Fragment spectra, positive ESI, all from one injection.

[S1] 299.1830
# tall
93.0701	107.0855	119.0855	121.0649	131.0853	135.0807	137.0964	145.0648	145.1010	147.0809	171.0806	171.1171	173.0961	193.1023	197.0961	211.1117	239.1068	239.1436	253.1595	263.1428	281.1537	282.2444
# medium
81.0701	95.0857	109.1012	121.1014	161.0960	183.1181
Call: Fragments with one fitting formula: 171.1171 C13H15+, 145.1010 C11H13+, 131.0853 C10H11+, 121.1014 C9H13+, 119.0855 C9H11+, 109.1012 C8H13+, 107.0855 C8H11+, 95.0857 C7H11+, 93.0701 C7H9+, 81.0701 C6H9+. Formula: undetermined. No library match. Observed at 545 s.

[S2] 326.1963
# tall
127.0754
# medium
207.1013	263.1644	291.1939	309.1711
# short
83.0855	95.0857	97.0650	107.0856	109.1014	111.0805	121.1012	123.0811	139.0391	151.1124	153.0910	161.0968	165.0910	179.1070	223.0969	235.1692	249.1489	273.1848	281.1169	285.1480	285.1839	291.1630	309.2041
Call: C17H28NO5+; most likely C17H24O5 as [M+NH4]+. No structure assigned. (p = 0.90). Observed at 554 s.
Assigned peaks: 263.1644: C16H23O3+ (loss of CH5NO2); 249.1489: C15H21O3+ (loss of C2H7NO2); 235.1692: C15H23O2+ (loss of C2H5NO3); 223.0969: C12H15O4+; 207.1013: C12H15O3+; 179.1070: C11H15O2+; 165.0910: C10H13O2+; 161.0968: C11H13O+; 153.0910: C9H13O2+; 139.0391: C7H7O3+; 127.0754: C7H11O2+; 123.0811: C8H11O+; 121.1012: C9H13+; 111.0805: C7H11O+; 109.1014: C8H13+; 107.0856: C8H11+

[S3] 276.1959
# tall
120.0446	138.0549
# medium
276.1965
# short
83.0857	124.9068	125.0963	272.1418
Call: Tentatively Menthyl anthranilate, CC1CCC(C(C)C)C(OC(=O)c2ccccc2N)C1 (C17H25NO2, [M+H]+). (p = 0.69). Observed at 668 s.
Assigned peaks: 276.1965: C17H26NO2+ (precursor); 138.0549: C7H8NO2+; 120.0446: C7H6NO+; 83.0857: C6H11+
Ranked candidates for C17H25NO2 [M+H]+: Menthyl anthranilate, CC1CCC(C(C)C)C(OC(=O)c2ccccc2N)C1: 69%; Citronellyl anthranilate, CC(C)=CCCC(C)CCOC(=O)c1ccccc1N: 15%; something else: 16%

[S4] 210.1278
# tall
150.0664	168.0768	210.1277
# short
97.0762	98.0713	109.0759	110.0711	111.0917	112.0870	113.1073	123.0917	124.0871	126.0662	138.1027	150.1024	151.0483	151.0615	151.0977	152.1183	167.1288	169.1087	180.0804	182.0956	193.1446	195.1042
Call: Ion formula probably C15H16N+. The call may need more than this one scan. Some main peaks are unassigned, so the spectrum may be mixed. Observed at 674 s.

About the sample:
Source given for the study: environmental samples
Acquired on: Q Exactive
Study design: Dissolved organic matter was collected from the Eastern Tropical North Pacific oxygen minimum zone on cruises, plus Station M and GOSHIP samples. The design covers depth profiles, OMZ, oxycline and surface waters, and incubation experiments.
Extract: solid phase extraction (PPL), methanol
Material: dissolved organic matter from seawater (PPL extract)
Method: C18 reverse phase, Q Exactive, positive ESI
Title: Lab ETNP 2017 and 2018
